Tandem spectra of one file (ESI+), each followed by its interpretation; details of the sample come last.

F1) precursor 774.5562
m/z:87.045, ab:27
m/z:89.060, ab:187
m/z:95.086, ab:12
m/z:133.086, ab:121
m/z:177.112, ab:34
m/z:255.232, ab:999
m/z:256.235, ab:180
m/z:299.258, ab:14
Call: [M+NH4]+ of C38H76O14; probably CCCCCCCCCCCCCC(=O)OCCOCCOCCOCCOCCOCCOCCOCCOCCOCCOCCOCCO or a near isomer. Estimated probability 0.71. tR 5.6 min.
Peak assignments: m/z 255.232 C16H31O2+; m/z 133.086 C6H13O3+; m/z 89.060 C4H9O2+
Chance of each structure for C38H76O14 [M+NH4]+: CCCCCCCCCCCCCC(=O)OCCOCCOCCOCCOCCOCCOCCOCCOCCOCCOCCOCCO, p=71%; none of these, p=29%

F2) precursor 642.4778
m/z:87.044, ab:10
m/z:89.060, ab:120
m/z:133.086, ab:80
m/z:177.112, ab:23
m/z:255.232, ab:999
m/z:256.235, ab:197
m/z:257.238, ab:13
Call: [M+NH4]+ of C32H64O11; a weak lead is CCCCCCCCCCCCCC(=O)OCCOCCOCCOCCOCCOCCOCCOCCOCCO or something close to it. Class: Fatty Acyls. Estimated probability 0.69. tR 5.6 min.
Peak assignments: m/z 255.232 C16H31O2+; m/z 133.086 C6H13O3+; m/z 89.060 C4H9O2+
Chance of each structure for C32H64O11 [M+NH4]+: CCCCCCCCCCCCCC(=O)OCCOCCOCCOCCOCCOCCOCCOCCOCCO, p=69%; none of these, p=31%

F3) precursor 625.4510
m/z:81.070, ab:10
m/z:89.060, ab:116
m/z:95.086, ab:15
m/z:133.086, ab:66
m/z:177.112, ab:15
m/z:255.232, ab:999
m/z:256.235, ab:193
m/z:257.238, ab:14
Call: [M+H]+ of C32H64O11; probably CCCCCCCCCCCCCC(=O)OCCOCCOCCOCCOCCOCCOCCOCCOCCO or a near isomer. Estimated probability 0.72. tR 5.6 min.
Peak assignments: m/z 255.232 C16H31O2+; m/z 133.086 C6H13O3+; m/z 89.060 C4H9O2+
Chance of each structure for C32H64O11 [M+H]+: CCCCCCCCCCCCCC(=O)OCCOCCOCCOCCOCCOCCOCCOCCOCCO, p=72%; none of these, p=28%

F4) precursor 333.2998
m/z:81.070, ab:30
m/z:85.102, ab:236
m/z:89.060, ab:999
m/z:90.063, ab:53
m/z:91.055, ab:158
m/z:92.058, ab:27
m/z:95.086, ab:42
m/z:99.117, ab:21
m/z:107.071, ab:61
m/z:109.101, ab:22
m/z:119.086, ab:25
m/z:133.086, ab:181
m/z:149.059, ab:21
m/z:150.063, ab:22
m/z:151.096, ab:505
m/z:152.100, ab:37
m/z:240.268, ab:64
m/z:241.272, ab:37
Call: [M+H]+ of C19H40O4; a weak lead is 2-[2-(2-tridecoxyethoxy)ethoxy]ethanol, CCCCCCCCCCCCCOCCOCCOCCO or something close to it. Class: Organooxygen compounds. Estimated probability 0.62. tR 5.6 min.
Peak assignments: m/z 151.096 C6H15O4+; m/z 107.071 C4H11O3+; m/z 95.086 C7H11+; m/z 91.055 C7H7+; m/z 85.102 C6H13+
Chance of each structure for C19H40O4 [M+H]+: 2-[2-(2-tridecoxyethoxy)ethoxy]ethanol, CCCCCCCCCCCCCOCCOCCOCCO, p=62%; 2-[2-[2-(11-methyldodecoxy)ethoxy]ethoxy]ethanol, CC(C)CCCCCCCCCCOCCOCCOCCO, p=4%; none of these, p=34%

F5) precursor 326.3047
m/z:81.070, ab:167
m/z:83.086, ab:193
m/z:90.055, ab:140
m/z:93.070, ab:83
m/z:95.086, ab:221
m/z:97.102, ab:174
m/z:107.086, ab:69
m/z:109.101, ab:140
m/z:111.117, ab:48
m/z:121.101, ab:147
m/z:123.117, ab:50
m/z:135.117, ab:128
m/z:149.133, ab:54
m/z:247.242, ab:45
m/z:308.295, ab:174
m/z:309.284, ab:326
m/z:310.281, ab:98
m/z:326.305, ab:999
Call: Ion formula C20H40NO2+; adduct and structure open. Class: Organonitrogen compounds. Estimated probability 1.00. tR 5.7 min.
Peak assignments: m/z 326.305 C20H40NO2+ precursor; m/z 308.295 C20H38NO+ (loss of H2O); m/z 247.242 C18H31+ (loss of C2H9NO2); m/z 149.133 C11H17+; m/z 135.117 C10H15+; m/z 123.117 C9H15+; m/z 121.101 C9H13+; m/z 111.117 C8H15+; m/z 109.101 C8H13+; m/z 107.086 C8H11+; m/z 97.102 C7H13+; m/z 95.086 C7H11+; m/z 93.070 C7H9+; m/z 90.055 C3H8NO2+; m/z 83.086 C6H11+; m/z 81.070 C6H9+

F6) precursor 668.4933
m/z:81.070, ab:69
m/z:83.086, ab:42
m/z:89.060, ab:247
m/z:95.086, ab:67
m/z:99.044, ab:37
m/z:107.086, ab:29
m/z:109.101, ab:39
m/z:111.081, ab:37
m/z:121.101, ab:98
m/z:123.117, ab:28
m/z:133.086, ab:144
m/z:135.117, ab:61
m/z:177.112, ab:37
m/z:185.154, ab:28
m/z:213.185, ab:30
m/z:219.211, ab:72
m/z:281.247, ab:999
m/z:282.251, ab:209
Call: Likely formula C34H66O11 ([M+NH4]+, ion C34H70NO11+). Estimated probability 0.78. tR 5.7 min.
Peak assignments: m/z 281.247 C18H33O2+; m/z 219.211 C16H27+; m/z 135.117 C10H15+; m/z 133.086 C6H13O3+; m/z 121.101 C9H13+; m/z 95.086 C7H11+; m/z 89.060 C4H9O2+; m/z 83.086 C6H11+; m/z 81.070 C6H9+
Chance of each structure for C34H66O11 [M+NH4]+: CCCCCCC=CCCCCCCCC(=O)OCCOCCOCCOCCOCCOCCOCCOCCOCCO (in silico), p=20%; none of these, p=80%

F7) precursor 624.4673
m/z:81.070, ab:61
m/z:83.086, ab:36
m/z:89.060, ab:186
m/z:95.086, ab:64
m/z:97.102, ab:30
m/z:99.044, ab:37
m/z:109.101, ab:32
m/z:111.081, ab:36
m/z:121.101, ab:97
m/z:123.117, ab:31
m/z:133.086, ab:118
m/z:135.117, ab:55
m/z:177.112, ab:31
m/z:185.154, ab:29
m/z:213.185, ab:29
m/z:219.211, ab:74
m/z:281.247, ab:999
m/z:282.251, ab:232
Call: Likely formula C32H62O10 ([M+NH4]+, ion C32H66NO10+). Estimated probability 0.81. tR 5.7 min.
Peak assignments: m/z 281.247 C18H33O2+; m/z 219.211 C16H27+; m/z 135.117 C10H15+; m/z 133.086 C6H13O3+; m/z 121.101 C9H13+; m/z 95.086 C7H11+; m/z 89.060 C4H9O2+; m/z 81.070 C6H9+
Chance of each structure for C32H62O10 [M+NH4]+: CCCCCCC=CCCCCCCCC(=O)OCCOCCOCCOCCOCCOCCOCCOCCO (in silico), p=20%; none of these, p=80%

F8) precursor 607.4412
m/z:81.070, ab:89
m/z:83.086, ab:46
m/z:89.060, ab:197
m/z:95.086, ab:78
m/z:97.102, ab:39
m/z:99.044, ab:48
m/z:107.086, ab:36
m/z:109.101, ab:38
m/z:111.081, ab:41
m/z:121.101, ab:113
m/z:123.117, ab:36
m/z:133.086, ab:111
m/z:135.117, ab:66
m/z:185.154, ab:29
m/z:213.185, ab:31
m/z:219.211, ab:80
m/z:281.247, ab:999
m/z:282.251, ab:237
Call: Best ion formula, uncertain: C32H63O10+. This ion alone may not settle the call. Estimated probability 0.79. tR 5.7 min.
Peak assignments: m/z 281.247 C18H33O2+; m/z 219.211 C16H27+; m/z 135.117 C10H15+; m/z 133.086 C6H13O3+; m/z 121.101 C9H13+; m/z 111.081 C7H11O+; m/z 99.044 C5H7O2+; m/z 95.086 C7H11+; m/z 89.060 C4H9O2+; m/z 83.086 C6H11+; m/z 81.070 C6H9+

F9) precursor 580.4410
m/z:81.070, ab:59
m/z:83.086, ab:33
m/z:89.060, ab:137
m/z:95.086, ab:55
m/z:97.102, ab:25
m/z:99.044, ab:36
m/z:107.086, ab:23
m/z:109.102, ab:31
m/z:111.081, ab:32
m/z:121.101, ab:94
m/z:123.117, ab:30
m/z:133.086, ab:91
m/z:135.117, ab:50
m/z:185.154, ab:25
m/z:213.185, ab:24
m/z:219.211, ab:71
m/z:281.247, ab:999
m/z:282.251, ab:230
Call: Likely formula C30H58O9 ([M+NH4]+, ion C30H62NO9+). Estimated probability 0.88. tR 5.7 min.
Peak assignments: m/z 281.247 C18H33O2+; m/z 219.211 C16H27+; m/z 135.117 C10H15+; m/z 133.086 C6H13O3+; m/z 121.101 C9H13+; m/z 95.086 C7H11+; m/z 89.060 C4H9O2+; m/z 81.070 C6H9+
Chance of each structure for C30H58O9 [M+NH4]+: CCCCCCC=CCCCCCCCC(=O)OCCOCCOCCOCCOCCOCCOCCO (in silico), p=20%; none of these, p=80%

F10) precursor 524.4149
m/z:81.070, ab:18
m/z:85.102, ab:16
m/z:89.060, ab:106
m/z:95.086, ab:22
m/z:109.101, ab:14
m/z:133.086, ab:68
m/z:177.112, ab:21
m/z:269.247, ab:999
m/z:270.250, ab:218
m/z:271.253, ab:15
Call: Likely formula C27H54O8 ([M+NH4]+, ion C27H58NO8+). Class: Glycerolipids. This scan alone may not settle the call. Estimated probability 0.83. tR 5.7 min.
Peak assignments: m/z 269.247 C17H33O2+
Chance of each structure for C27H54O8 [M+NH4]+: CCCCCCCCCCCCCCCCCC(=O)OCC(O)COCC(O)COCC(O)CO, p=16%; CC(C)CCCCCCCCCCCCCCC(=O)OCC(O)COCC(O)COCC(O)CO, p=15%; 1,3-bis(2,3-dihydroxypropoxy)propan-2-yl octadecanoate, CCCCCCCCCCCCCCCCCC(=O)OC(COCC(O)CO)COCC(O)CO, p=3%; none of these, p=66%

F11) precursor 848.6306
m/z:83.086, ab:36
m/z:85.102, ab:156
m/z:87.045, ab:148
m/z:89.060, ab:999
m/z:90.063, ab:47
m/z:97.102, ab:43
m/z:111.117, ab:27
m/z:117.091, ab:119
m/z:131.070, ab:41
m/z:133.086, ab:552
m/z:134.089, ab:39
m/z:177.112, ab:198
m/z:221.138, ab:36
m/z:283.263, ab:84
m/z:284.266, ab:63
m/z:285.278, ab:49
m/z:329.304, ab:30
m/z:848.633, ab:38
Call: Likely formula C42H86O15 ([M+NH4]+, ion C42H90NO15+). Class: Organooxygen compounds. Estimated probability 0.78. tR 5.7 min.
Peak assignments: m/z 848.633 C42H90NO15+ precursor; m/z 285.278 C18H37O2+; m/z 283.263 C18H35O2+; m/z 177.112 C8H17O4+; m/z 133.086 C6H13O3+; m/z 131.070 C6H11O3+; m/z 117.091 C6H13O2+; m/z 97.102 C7H13+; m/z 89.060 C4H9O2+; m/z 87.045 C4H7O2+; m/z 85.102 C6H13+
Chance of each structure for C42H86O15 [M+NH4]+: CCCCCCCCCCCCCCOCCOCCOCCOCCOCCOCCOCCOCCOCCOCCOCCOCCOCCOCCO, p=47%; none of these, p=53%

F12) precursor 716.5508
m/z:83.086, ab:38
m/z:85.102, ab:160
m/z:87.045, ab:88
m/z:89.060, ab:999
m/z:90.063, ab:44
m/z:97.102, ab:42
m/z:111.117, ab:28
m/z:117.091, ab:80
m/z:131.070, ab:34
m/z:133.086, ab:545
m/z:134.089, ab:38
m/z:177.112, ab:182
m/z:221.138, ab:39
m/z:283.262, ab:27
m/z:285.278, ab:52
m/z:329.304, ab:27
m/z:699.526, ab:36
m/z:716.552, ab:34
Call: [M+NH4]+ of C36H74O12; a weak lead is CCCCCCCCCCCCCCOCCOCCOCCOCCOCCOCCOCCOCCOCCOCCOCCO or something close to it. Class: Organooxygen compounds. Estimated probability 0.69. tR 5.7 min.
Peak assignments: m/z 716.552 C36H78NO12+ precursor; m/z 285.278 C18H37O2+; m/z 177.112 C8H17O4+; m/z 133.086 C6H13O3+; m/z 117.091 C6H13O2+; m/z 97.102 C7H13+; m/z 89.060 C4H9O2+; m/z 87.045 C4H7O2+; m/z 85.102 C6H13+
Chance of each structure for C36H74O12 [M+NH4]+: CCCCCCCCCCCCCCOCCOCCOCCOCCOCCOCCOCCOCCOCCOCCOCCO, p=69%; none of these, p=31%

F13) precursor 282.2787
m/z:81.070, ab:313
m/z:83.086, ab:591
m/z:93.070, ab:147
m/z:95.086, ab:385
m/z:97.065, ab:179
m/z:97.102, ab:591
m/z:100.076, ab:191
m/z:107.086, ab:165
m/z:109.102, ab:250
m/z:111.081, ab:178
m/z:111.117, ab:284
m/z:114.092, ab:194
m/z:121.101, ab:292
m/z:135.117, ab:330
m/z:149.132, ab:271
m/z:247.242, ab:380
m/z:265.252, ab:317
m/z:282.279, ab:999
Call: A weak lead: FA 18:1 amide, C18H35NO, [M+H]+. Estimated probability 0.64. tR 5.7 min.
Peak assignments: m/z 282.279 C18H36NO+ precursor; m/z 265.252 C18H33O+ (loss of NH3); m/z 247.242 C18H31+ (loss of H2O + NH3); m/z 149.132 C11H17+; m/z 135.117 C10H15+; m/z 121.101 C9H13+; m/z 114.092 C6H12NO+; m/z 111.117 C8H15+; m/z 111.081 C7H11O+; m/z 109.102 C8H13+; m/z 107.086 C8H11+; m/z 100.076 C5H10NO+; m/z 97.102 C7H13+; m/z 97.065 C6H9O+; m/z 95.086 C7H11+; m/z 93.070 C7H9+; m/z 83.086 C6H11+; m/z 81.070 C6H9+

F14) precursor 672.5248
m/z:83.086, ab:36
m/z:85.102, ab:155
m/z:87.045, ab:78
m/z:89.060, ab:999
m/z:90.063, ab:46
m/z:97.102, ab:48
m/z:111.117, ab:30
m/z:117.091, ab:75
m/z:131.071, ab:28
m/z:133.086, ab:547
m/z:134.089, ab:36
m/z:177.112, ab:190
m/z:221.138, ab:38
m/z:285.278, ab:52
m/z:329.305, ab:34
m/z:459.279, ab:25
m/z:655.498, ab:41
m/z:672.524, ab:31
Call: Likely formula C34H70O11 ([M+NH4]+, ion C34H74NO11+). Class: Organooxygen compounds. Estimated probability 0.89. tR 5.8 min.
Peak assignments: m/z 672.524 C34H74NO11+ precursor; m/z 655.498 C34H71O11+ (loss of NH3); m/z 285.278 C18H37O2+; m/z 177.112 C8H17O4+; m/z 133.086 C6H13O3+; m/z 117.091 C6H13O2+; m/z 97.102 C7H13+; m/z 89.060 C4H9O2+; m/z 87.045 C4H7O2+; m/z 85.102 C6H13+
Chance of each structure for C34H70O11 [M+NH4]+: CCCCCCCCCCCCCCOCCOCCOCCOCCOCCOCCOCCOCCOCCOCCO, p=28%; CCCCCCCCCCCCC(C)OCCOCCOCCOCCOCCOCCOCCOCCOCCOCCO (in silico), p=5%; none of these, p=67%

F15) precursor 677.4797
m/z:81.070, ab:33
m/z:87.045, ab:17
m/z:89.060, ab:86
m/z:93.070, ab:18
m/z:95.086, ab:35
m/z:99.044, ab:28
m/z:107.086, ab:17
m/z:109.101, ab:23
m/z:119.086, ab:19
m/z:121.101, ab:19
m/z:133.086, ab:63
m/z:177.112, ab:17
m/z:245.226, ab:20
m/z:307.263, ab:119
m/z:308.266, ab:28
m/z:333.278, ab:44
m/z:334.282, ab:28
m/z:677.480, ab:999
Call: Likely formula C34H70O11 ([M+Na]+, ion C34H70NaO11+). Class: Organooxygen compounds. This ion alone may not settle the call. Estimated probability 0.89. tR 5.8 min.
Peak assignments: m/z 677.480 C34H70NaO11+ precursor; m/z 245.226 C18H29+; m/z 177.112 C8H17O4+; m/z 133.086 C6H13O3+; m/z 121.101 C9H13+; m/z 119.086 C9H11+; m/z 109.101 C8H13+; m/z 107.086 C8H11+; m/z 99.044 C5H7O2+; m/z 95.086 C7H11+; m/z 93.070 C7H9+; m/z 89.060 C4H9O2+; m/z 87.045 C4H7O2+; m/z 81.070 C6H9+

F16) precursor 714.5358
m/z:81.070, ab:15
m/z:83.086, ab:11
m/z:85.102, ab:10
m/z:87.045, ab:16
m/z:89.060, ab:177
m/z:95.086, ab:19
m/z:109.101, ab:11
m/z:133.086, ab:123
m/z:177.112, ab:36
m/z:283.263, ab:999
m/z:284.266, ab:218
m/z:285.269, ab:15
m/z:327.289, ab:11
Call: [M+NH4]+ of C36H72O12; probably CCCCCCCCCCCCCCCC(=O)OCCOCCOCCOCCOCCOCCOCCOCCOCCOCCO or a near isomer. Class: Fatty Acyls. Estimated probability 0.74. tR 5.8 min.
Peak assignments: m/z 283.263 C18H35O2+; m/z 133.086 C6H13O3+; m/z 89.060 C4H9O2+
Chance of each structure for C36H72O12 [M+NH4]+: CCCCCCCCCCCCCCCC(=O)OCCOCCOCCOCCOCCOCCOCCOCCOCCOCCO, p=74%; none of these, p=26%

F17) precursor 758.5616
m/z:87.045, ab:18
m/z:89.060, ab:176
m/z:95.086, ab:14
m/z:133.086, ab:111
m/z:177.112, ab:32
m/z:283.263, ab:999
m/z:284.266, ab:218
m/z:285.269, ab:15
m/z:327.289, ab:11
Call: [M+NH4]+ of C38H76O13; probably CCCCCCCCCCCCCCCC(=O)OCCOCCOCCOCCOCCOCCOCCOCCOCCOCCOCCO or a near isomer. Class: Fatty Acyls. Estimated probability 0.72. tR 5.8 min.
Peak assignments: m/z 283.263 C18H35O2+; m/z 133.086 C6H13O3+; m/z 89.060 C4H9O2+
Chance of each structure for C38H76O13 [M+NH4]+: CCCCCCCCCCCCCCCC(=O)OCCOCCOCCOCCOCCOCCOCCOCCOCCOCCOCCO, p=72%; none of these, p=28%

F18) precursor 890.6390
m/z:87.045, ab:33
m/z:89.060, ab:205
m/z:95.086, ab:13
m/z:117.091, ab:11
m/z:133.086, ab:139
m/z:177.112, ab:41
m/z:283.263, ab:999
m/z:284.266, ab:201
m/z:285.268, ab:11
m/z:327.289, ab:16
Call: [M+NH4]+ of C44H88O16; probably CCCCCCCCCCCCCCCC(=O)OCCOCCOCCOCCOCCOCCOCCOCCOCCOCCOCCOCCOCCOCCO or a near isomer. Estimated probability 0.73. tR 5.8 min.
Peak assignments: m/z 283.263 C18H35O2+; m/z 177.112 C8H17O4+; m/z 133.086 C6H13O3+; m/z 89.060 C4H9O2+
Chance of each structure for C44H88O16 [M+NH4]+: CCCCCCCCCCCCCCCC(=O)OCCOCCOCCOCCOCCOCCOCCOCCOCCOCCOCCOCCOCCOCCO, p=73%; none of these, p=27%

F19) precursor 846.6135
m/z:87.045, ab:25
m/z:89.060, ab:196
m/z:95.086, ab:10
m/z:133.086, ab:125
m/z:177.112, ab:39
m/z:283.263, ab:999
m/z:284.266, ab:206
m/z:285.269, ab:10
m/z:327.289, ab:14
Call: [M+NH4]+ of C42H84O15; probably CCCCCCCCCCCCCCCC(=O)OCCOCCOCCOCCOCCOCCOCCOCCOCCOCCOCCOCCOCCO or a near isomer. Class: Fatty Acyls. Estimated probability 0.74. tR 5.8 min.
Peak assignments: m/z 283.263 C18H35O2+; m/z 133.086 C6H13O3+; m/z 89.060 C4H9O2+
Chance of each structure for C42H84O15 [M+NH4]+: CCCCCCCCCCCCCCCC(=O)OCCOCCOCCOCCOCCOCCOCCOCCOCCOCCOCCOCCOCCO, p=74%; none of these, p=26%

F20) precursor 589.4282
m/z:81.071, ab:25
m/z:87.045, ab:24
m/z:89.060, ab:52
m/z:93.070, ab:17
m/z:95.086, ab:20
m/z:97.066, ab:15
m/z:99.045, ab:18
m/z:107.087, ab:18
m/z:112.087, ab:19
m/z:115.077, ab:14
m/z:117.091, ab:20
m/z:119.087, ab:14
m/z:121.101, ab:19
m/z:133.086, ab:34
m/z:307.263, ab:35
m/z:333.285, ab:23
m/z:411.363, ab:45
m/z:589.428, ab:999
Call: Low-mass fragments fit 121.101 C9H13+, 99.045 C5H7O2+, 95.086 C7H11+, 93.070 C7H9+, 89.060 C4H9O2+, 81.071 C6H9+. tR 5.8 min.

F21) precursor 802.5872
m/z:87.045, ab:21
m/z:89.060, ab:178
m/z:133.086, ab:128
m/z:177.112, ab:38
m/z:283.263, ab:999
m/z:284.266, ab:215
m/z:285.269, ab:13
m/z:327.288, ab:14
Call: [M+NH4]+ of C40H80O14; probably CCCCCCCCCCCCCCCC(=O)OCCOCCOCCOCCOCCOCCOCCOCCOCCOCCOCCOCCO or a near isomer. Class: Fatty Acyls. Estimated probability 0.72. tR 5.8 min.
Peak assignments: m/z 283.263 C18H35O2+; m/z 133.086 C6H13O3+; m/z 89.060 C4H9O2+
Chance of each structure for C40H80O14 [M+NH4]+: CCCCCCCCCCCCCCCC(=O)OCCOCCOCCOCCOCCOCCOCCOCCOCCOCCOCCOCCO, p=72%; none of these, p=28%

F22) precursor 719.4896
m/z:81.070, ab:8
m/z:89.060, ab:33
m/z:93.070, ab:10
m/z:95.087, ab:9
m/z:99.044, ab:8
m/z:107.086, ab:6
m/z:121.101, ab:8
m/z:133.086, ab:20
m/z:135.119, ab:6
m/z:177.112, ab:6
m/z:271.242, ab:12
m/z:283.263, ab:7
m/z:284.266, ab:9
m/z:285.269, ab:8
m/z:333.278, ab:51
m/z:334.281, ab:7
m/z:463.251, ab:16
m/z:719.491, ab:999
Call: [M+Na]+ of C36H72O12; a weak lead is CCCCCCCCCCCCCCCC(=O)OCCOCCOCCOCCOCCOCCOCCOCCOCCOCCO or something close to it. Class: Fatty Acyls. This ion alone may not settle the call. Estimated probability 0.68. tR 5.8 min.
Peak assignments: m/z 719.491 C36H72NaO12+ precursor; m/z 463.251 C20H40NaO10+; m/z 283.263 C18H35O2+; m/z 271.242 C20H31+; m/z 177.112 C8H17O4+; m/z 133.086 C6H13O3+; m/z 121.101 C9H13+; m/z 107.086 C8H11+; m/z 99.044 C5H7O2+; m/z 93.070 C7H9+; m/z 89.060 C4H9O2+; m/z 81.070 C6H9+

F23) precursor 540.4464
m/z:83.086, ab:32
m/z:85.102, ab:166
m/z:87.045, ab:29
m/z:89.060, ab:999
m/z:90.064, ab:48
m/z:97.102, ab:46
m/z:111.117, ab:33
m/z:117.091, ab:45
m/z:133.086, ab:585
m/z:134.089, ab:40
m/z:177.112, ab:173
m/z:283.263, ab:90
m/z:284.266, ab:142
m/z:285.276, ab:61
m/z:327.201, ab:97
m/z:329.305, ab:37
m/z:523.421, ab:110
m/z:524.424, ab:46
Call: [M+NH4]+ of C28H58O8; a weak lead is CCCCCCCCCCCCCCOCCOCCOCCOCCOCCOCCOCCO or something close to it. Class: Organooxygen compounds. Estimated probability 0.53. tR 5.8 min.
Peak assignments: m/z 523.421 C28H59O8+ (loss of NH3); m/z 327.201 C14H31O8+; m/z 283.263 C18H35O2+; m/z 117.091 C6H13O2+; m/z 97.102 C7H13+; m/z 85.102 C6H13+
Chance of each structure for C28H58O8 [M+NH4]+: CCCCCCCCCCCCCCOCCOCCOCCOCCOCCOCCOCCO, p=53%; none of these, p=47%

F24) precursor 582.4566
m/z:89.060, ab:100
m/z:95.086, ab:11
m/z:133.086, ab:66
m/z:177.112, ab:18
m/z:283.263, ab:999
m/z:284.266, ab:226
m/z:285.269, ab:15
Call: [M+NH4]+ of C30H60O9; probably CCCCCCCCCCCCCCCC(=O)OCCOCCOCCOCCOCCOCCOCCO or a near isomer. Class: Fatty Acyls. Estimated probability 0.75. tR 5.8 min.
Peak assignments: m/z 283.263 C18H35O2+; m/z 133.086 C6H13O3+; m/z 89.060 C4H9O2+
Chance of each structure for C30H60O9 [M+NH4]+: CCCCCCCCCCCCCCCC(=O)OCCOCCOCCOCCOCCOCCOCCO, p=75%; none of these, p=25%

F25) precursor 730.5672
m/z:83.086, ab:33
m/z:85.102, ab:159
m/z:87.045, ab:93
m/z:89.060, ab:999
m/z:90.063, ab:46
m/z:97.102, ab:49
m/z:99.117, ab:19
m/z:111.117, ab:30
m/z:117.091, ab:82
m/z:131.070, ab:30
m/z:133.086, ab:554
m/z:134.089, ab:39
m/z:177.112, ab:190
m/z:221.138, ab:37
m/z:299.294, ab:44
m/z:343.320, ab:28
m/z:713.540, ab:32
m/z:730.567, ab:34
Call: [M+NH4]+ of C37H76O12; a weak lead is CCCCCCCCCCCCCCCOCCOCCOCCOCCOCCOCCOCCOCCOCCOCCOCCO or something close to it. Class: Organooxygen compounds. Estimated probability 0.52. tR 5.8 min.
Peak assignments: m/z 730.567 C37H80NO12+ precursor; m/z 299.294 C19H39O2+; m/z 177.112 C8H17O4+; m/z 133.086 C6H13O3+; m/z 117.091 C6H13O2+; m/z 97.102 C7H13+; m/z 89.060 C4H9O2+; m/z 87.045 C4H7O2+; m/z 85.102 C6H13+
Chance of each structure for C37H76O12 [M+NH4]+: CCCCCCCCCCCCCCCOCCOCCOCCOCCOCCOCCOCCOCCOCCOCCOCCO, p=41%; none of these, p=59%

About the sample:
Listed for the study as a whole: Homo sapiens, environmental samples
Mass spectrometer: Orbitrap (Q-Exactive)
Study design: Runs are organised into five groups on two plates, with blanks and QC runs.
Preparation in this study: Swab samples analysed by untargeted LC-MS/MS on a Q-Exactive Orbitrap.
Run details: material: swab
